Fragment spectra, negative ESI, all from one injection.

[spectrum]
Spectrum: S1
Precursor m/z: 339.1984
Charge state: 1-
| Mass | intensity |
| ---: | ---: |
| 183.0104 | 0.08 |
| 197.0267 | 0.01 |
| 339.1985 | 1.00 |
C19H31O3S-; most likely C19H32O3S as [M-H]-. No structure assigned. tR 1.5 min. CE 35.

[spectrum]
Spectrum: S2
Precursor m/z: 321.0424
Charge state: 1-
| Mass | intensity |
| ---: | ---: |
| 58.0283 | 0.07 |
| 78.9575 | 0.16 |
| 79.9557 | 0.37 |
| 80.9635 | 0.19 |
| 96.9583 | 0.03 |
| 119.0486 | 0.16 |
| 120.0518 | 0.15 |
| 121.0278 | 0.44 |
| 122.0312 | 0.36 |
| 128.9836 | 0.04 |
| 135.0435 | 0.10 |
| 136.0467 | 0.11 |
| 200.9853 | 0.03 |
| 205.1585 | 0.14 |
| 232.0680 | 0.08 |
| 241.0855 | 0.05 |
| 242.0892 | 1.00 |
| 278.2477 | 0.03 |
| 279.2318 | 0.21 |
C15H13O6S-; most likely C15H14O6S as [M-H]-. No structure assigned. Some main peaks are unassigned, so the spectrum may be mixed. tR 1.8 min. CE 35.

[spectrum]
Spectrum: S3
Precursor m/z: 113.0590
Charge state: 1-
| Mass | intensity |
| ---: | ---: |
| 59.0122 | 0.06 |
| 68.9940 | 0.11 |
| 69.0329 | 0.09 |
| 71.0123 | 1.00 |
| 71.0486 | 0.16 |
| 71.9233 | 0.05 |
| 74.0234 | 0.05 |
Losses from the precursor: C2H2O to 71.0486, C3H6 to 71.0123. tR 1.9 min. CE 35.

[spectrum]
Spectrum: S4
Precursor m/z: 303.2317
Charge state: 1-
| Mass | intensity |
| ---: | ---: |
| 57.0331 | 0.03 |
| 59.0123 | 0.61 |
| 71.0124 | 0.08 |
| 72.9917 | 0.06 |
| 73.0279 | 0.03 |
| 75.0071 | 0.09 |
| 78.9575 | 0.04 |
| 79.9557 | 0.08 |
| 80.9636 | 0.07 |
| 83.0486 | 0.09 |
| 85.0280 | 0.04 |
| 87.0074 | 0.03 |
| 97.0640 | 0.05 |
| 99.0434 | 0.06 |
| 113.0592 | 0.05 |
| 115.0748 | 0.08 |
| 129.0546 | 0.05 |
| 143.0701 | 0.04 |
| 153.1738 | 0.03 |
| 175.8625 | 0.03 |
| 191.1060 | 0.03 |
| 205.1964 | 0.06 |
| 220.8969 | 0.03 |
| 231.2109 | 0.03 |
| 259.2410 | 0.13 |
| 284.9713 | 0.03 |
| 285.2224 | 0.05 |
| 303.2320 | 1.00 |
Ion formula C20H31O2-; adduct and structure open. tR 1.8 min. CE 35.

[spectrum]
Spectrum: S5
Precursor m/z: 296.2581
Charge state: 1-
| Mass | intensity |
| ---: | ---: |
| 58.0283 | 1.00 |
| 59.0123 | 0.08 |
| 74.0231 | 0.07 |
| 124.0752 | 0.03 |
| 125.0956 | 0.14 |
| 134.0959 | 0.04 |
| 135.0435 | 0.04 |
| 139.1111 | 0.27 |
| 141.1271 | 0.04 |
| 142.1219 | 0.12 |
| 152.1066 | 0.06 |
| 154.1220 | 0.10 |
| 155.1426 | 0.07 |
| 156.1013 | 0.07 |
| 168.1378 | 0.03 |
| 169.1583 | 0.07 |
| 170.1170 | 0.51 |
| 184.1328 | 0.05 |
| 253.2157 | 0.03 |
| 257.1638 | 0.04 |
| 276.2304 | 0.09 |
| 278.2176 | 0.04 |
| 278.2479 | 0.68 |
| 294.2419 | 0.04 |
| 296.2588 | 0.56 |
Ion formula C18H34NO2-; adduct and structure open. tR 1.8 min. CE 35.

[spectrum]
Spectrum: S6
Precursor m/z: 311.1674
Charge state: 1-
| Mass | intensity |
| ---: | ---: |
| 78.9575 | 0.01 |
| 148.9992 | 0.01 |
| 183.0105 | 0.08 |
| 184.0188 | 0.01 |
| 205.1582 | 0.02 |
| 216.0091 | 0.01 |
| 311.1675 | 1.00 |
C17H27O3S-; most likely C17H28O3S as [M-H]-. No structure assigned. tR 1.5 min. CE 35.

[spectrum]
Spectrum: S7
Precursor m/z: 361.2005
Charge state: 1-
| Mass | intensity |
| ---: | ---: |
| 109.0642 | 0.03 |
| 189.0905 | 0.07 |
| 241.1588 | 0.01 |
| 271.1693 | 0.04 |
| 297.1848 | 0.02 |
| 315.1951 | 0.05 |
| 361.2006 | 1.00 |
Ion formula C21H29O5-; adduct and structure open. Likely class: Steroids and steroid derivatives. (p = 0.99). tR 1.9 min. CE 35.
Peak assignments: 241.1588: C17H21O-; 271.1693: C18H23O2-; 297.1848: C20H25O2-; 315.1951: C20H27O3-; 361.2006: C21H29O5- precursor

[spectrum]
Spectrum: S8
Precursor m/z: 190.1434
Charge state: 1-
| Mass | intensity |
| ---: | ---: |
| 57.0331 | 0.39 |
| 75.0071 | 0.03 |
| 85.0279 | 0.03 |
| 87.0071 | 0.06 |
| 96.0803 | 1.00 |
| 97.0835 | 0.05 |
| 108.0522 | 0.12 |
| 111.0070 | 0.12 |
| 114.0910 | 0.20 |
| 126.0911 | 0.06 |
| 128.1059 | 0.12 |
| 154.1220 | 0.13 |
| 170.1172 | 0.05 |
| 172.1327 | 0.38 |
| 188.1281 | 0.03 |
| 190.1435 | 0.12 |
Ion formula C9H20NO3-; adduct and structure open. tR 2.0 min. CE 35.

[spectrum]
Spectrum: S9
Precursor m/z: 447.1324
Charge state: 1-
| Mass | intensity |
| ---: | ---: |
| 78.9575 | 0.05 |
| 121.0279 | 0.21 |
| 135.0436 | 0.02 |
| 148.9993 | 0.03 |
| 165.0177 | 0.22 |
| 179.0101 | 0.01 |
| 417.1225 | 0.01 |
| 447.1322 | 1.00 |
Ranked ion formulas (unconfirmed): C20H23N4O6S- 0.18. tR 1.9 min. CE 35.

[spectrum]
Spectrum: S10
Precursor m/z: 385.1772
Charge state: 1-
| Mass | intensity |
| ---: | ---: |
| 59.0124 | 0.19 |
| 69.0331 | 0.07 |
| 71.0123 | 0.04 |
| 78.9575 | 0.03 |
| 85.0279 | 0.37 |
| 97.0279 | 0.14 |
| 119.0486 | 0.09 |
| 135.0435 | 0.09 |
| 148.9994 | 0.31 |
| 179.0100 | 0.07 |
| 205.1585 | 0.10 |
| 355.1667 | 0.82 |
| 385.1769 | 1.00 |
Reads as metal adduct ion. (p = 0.50). tR 1.6 min. CE 35.

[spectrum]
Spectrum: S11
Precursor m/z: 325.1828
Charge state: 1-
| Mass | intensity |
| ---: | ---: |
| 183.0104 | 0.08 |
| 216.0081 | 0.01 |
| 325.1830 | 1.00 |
Ion formula C18H29O3S-; adduct and structure open. tR 1.4 min. CE 35.

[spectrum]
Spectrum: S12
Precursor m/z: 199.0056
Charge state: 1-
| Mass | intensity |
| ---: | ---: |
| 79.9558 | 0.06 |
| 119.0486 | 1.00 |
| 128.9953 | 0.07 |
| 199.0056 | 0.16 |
Ion formula C8H7O4S-; adduct and structure open. This scan alone may not settle the call. Some main peaks are unassigned, so the spectrum may be mixed. tR 1.9 min. CE 35.

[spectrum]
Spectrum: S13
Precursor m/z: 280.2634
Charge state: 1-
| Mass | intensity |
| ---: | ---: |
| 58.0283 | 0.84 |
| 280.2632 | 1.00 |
C18H34NO-; most likely C18H35NO as [M-H]-. No structure assigned. tR 1.9 min. CE 35.

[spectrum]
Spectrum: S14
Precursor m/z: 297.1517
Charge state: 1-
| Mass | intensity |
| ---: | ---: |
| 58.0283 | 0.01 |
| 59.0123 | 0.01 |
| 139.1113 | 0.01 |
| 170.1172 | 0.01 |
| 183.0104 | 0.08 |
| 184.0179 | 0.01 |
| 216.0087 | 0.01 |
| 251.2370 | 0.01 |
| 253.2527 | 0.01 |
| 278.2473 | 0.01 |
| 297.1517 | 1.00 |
Ion formula C16H25O3S-; adduct and structure open. This scan alone may not settle the call. tR 1.5 min. CE 35.

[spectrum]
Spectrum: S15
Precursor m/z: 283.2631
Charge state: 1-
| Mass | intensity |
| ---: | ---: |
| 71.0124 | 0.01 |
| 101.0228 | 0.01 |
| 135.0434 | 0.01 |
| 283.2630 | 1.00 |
Ion formula C18H35O2-; adduct and structure open. tR 2.0 min. CE 35.

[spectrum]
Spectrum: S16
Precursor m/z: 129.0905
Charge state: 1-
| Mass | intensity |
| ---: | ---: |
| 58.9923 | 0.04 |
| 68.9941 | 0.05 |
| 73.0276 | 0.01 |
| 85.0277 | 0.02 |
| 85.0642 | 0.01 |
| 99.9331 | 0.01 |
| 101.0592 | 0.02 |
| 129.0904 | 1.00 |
Losses from the precursor: C2H4 to 101.0592, C4H8 to 73.0276. tR 2.0 min. CE 35.

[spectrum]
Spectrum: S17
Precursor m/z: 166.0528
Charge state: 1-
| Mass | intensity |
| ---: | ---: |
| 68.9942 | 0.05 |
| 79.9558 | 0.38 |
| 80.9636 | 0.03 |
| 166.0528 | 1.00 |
Reads as inorganic or metal-containing ion. This scan alone may not settle the call. (p = 0.78). tR 2.1 min. CE 35.

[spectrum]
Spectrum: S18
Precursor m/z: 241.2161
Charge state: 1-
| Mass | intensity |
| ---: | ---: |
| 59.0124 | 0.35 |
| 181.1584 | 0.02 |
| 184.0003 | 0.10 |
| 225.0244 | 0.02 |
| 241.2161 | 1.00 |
Ion formula probably C15H29O2-. The spectrum may be mixed. tR 1.6 min. CE 35.

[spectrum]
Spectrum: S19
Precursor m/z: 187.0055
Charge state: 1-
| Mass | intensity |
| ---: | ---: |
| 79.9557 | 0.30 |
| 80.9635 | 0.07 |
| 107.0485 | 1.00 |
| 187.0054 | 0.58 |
Ion formula probably C7H7O4S-. This spectrum alone may not be enough to confirm it. Some main peaks are unassigned, so the spectrum may be mixed. tR 1.9 min. CE 35.

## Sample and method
Source: Mus musculus
MS platform: Thermo Q Exactive Orbitrap
Study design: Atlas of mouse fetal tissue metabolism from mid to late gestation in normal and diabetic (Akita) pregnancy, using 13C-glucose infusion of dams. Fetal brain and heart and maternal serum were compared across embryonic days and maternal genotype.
Material: maternal serum
Time: embryonic day 15
Health: normal pregnancy (euglycemic)
Genotype: wild type dam
Treatment: 13C-glucose infusion of dam for 3 hours
Study: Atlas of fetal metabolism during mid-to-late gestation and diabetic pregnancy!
